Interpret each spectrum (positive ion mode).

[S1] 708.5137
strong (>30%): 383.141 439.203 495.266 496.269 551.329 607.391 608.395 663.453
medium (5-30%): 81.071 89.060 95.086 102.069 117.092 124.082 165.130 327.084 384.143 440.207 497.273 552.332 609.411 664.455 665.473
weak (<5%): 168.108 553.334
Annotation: By mass alone: 95.086 C7H11+, 89.060 C4H9O2+, 81.071 C6H9+. Eluted at 6.0 min.

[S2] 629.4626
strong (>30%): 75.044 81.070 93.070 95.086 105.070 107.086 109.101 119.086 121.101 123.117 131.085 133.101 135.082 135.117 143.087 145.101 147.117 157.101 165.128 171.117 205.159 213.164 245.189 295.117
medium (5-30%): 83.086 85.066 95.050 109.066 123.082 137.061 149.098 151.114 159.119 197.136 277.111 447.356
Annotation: Tentative composition C35H65O9+. Eluted at 6.0 min.
Peaks:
- 295.117: C15H19O6+
- 245.189: C17H25O+
- 213.164: C16H21+
- 205.159: C14H21O+
- 171.117: C13H15+
- 165.128: C11H17O+
- 157.101: C12H13+
- 147.117: C11H15+
- 145.101: C11H13+
- 135.117: C10H15+
- 133.101: C10H13+
- 131.085: C10H11+
- 123.117: C9H15+
- 119.086: C9H11+
- 109.101: C8H13+
- 107.086: C8H11+
- 105.070: C8H9+
- 95.086: C7H11+
- 95.050: C6H7O+
- 93.070: C7H9+
- 85.066: C5H9O+
- 83.086: C6H11+
- 81.070: C6H9+
- 75.044: C3H7O2+
Ranked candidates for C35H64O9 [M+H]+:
- CCCCCCCCCCCCC(O)C(O)CCC(O)C1CCC(CCCC(O)C(O)CCC(O)CC2=CC(C)OC2=O)O1, p=38%
- gardnerinin, CCCCCCCCCCCCC(O)C(O)CCC(O)C1CCC(CC(O)CCCCCC(O)CC2=CC(C)(O)OC2=O)O1, p=5%
- not listed, p=57%

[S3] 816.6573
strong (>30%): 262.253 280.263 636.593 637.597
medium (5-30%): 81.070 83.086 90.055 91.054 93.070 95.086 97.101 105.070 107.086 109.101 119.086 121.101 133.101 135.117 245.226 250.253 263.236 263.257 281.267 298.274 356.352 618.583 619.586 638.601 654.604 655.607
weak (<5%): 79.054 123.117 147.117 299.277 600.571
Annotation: Likely formula C46H89NO10 ([M+H]+, ion C46H90NO10+). Eluted at 6.1 min.
Peaks:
- 654.604: C40H80NO5+
- 636.593: C40H78NO4+
- 618.583: C40H76NO3+
- 356.352: C22H46NO2+
- 298.274: C18H36NO2+
- 280.263: C18H34NO+
- 263.236: C18H31O+
- 262.253: C18H32N+
- 250.253: C17H32N+
- 245.226: C18H29+
- 147.117: C11H15+
- 135.117: C10H15+
- 133.101: C10H13+
- 123.117: C9H15+
- 119.086: C9H11+
- 109.101: C8H13+
- 107.086: C8H11+
- 105.070: C8H9+
- 97.101: C7H13+
- 95.086: C7H11+
- 93.070: C7H9+
- 91.054: C7H7+
- 90.055: C3H8NO2+
- 83.086: C6H11+
- 81.070: C6H9+
- 79.054: C6H7+

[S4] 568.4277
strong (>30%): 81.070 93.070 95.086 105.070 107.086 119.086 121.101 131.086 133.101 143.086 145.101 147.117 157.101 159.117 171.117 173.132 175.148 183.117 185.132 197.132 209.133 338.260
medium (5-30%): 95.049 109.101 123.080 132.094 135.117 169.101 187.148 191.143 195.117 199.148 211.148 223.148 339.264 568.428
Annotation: By mass alone: 173.132 C13H17+, 171.117 C13H15+, 169.101 C13H13+, 159.117 C12H15+, 157.101 C12H13+, 147.117 C11H15+, 145.101 C11H13+, 143.086 C11H11+, 135.117 C10H15+, 133.101 C10H13+, 131.086 C10H11+, 119.086 C9H11+, 109.101 C8H13+, 107.086 C8H11+, 105.070 C8H9+, 95.086 C7H11+, 95.049 C6H7O+, 93.070 C7H9+, 81.070 C6H9+. Ranked ion formulas (unconfirmed): C36H59NO2P+ (score 0.12, explains 100%). Eluted at 6.1 min.

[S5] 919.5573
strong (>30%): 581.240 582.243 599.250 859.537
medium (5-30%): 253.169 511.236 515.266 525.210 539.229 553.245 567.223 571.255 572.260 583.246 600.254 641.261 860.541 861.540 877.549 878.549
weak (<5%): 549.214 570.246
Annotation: Tentative composition C55H75N4O8+. A better scan would help confirm this. Eluted at 6.1 min.
Peaks:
- 877.549: C53H73N4O7+
- 860.541: C53H72N4O6+•
- 859.537: C53H71N4O6+
- 641.261: C35H37N4O8+
- 599.250: C33H35N4O7+
- 581.240: C33H33N4O6+
- 571.255: C32H35N4O6+
- 570.246: C34H36NO7+
- 567.223: C32H31N4O6+
- 553.245: C32H33N4O5+
- 549.214: C32H29N4O5+
- 539.229: C31H31N4O5+
- 253.169: C17H21N2+

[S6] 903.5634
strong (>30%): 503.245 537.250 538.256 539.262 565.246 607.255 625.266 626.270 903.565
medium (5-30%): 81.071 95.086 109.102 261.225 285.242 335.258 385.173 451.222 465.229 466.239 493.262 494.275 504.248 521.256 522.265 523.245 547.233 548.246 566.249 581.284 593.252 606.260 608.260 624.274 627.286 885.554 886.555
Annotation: Tentative composition C55H75N4O7+. Another ion of the same compound would help confirm this. Eluted at 6.1 min.
Peaks:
- 903.565: C55H75N4O7+ (precursor)
- 885.554: C55H73N4O6+
- 625.266: C35H37N4O7+
- 624.274: C36H38N3O7+
- 607.255: C35H35N4O6+
- 606.260: C36H36N3O6+
- 593.252: C37H37O7+
- 565.246: C33H33N4O5+
- 548.246: C35H34NO5+
- 547.233: C33H31N4O4+
- 538.256: C29H36N3O7+
- 537.250: C32H33N4O4+
- 523.245: C29H35N2O7+
- 522.265: C34H36NO4+
- 466.239: C31H32NO3+
- 451.222: C26H31N2O5+
- 385.173: C16H25N4O7+
- 335.258: C21H35O3+
- 285.242: C17H33O3+
- 95.086: C7H11+
- 81.071: C6H9+

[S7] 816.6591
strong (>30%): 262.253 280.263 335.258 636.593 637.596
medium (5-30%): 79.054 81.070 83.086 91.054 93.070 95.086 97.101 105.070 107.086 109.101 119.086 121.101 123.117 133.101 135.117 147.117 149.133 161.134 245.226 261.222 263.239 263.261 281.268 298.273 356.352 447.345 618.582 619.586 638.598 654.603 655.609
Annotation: Likely formula C46H89NO10 ([M+H]+, ion C46H90NO10+). Eluted at 6.2 min.
Peaks:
- 654.603: C40H80NO5+
- 636.593: C40H78NO4+
- 618.582: C40H76NO3+
- 447.345: C28H47O4+
- 356.352: C22H46NO2+
- 335.258: C21H35O3+
- 298.273: C18H36NO2+
- 280.263: C18H34NO+
- 262.253: C18H32N+
- 261.222: C18H29O+
- 245.226: C18H29+
- 149.133: C11H17+
- 147.117: C11H15+
- 135.117: C10H15+
- 133.101: C10H13+
- 123.117: C9H15+
- 119.086: C9H11+
- 109.101: C8H13+
- 107.086: C8H11+
- 105.070: C8H9+
- 97.101: C7H13+
- 95.086: C7H11+
- 93.070: C7H9+
- 91.054: C7H7+
- 83.086: C6H11+
- 81.070: C6H9+
- 79.054: C6H7+

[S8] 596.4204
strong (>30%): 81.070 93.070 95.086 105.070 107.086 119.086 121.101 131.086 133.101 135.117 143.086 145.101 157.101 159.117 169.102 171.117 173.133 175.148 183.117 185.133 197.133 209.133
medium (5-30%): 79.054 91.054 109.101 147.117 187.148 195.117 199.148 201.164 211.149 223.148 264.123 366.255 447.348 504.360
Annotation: By mass alone: 173.133 C13H17+, 171.117 C13H15+, 169.102 C13H13+, 159.117 C12H15+, 157.101 C12H13+, 147.117 C11H15+, 145.101 C11H13+, 143.086 C11H11+, 135.117 C10H15+, 133.101 C10H13+, 131.086 C10H11+, 119.086 C9H11+, 109.101 C8H13+, 107.086 C8H11+, 105.070 C8H9+, 95.086 C7H11+, 93.070 C7H9+, 91.054 C7H7+, 81.070 C6H9+, 79.054 C6H7+. Eluted at 6.2 min.

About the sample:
Source: Zea mays
Mass spectrometer: Q-Exactive
Preparation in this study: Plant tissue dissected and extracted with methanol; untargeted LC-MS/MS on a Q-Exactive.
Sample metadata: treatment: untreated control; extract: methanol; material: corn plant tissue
Study: Corn-Bacillus Interaction V
Keywords: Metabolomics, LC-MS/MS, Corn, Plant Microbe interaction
